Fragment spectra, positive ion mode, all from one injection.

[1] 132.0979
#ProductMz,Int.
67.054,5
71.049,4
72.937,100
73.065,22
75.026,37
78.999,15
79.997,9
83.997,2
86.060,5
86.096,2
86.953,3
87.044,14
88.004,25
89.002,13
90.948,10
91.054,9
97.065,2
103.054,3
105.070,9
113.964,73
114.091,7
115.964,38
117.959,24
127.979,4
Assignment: Unassigned. Elutes at 185 s.

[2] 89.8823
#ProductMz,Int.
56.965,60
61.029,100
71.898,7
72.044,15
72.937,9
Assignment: Unknown. Elutes at 184 s.

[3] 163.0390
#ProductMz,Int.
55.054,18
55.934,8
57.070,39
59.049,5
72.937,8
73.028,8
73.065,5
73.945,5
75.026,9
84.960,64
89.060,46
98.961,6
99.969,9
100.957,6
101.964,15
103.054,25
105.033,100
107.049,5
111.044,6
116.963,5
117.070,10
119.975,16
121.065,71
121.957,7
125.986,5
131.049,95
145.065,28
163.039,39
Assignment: The ion is C9H7O3+. A better scan would help confirm this. Elutes at 186 s.

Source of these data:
The study covers: Aspergillaceae sp., Meruliaceae sp.
Mass spectrometer: Q Exactive Plus
Preparation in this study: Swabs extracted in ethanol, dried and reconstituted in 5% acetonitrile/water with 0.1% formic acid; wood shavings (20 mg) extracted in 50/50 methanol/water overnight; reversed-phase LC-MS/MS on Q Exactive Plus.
Extract: 50/50 methanol/water
Material: unwetted wood shavings
Data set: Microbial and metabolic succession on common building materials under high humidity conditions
Keywords: metabolomics, built environment, wood
Accession: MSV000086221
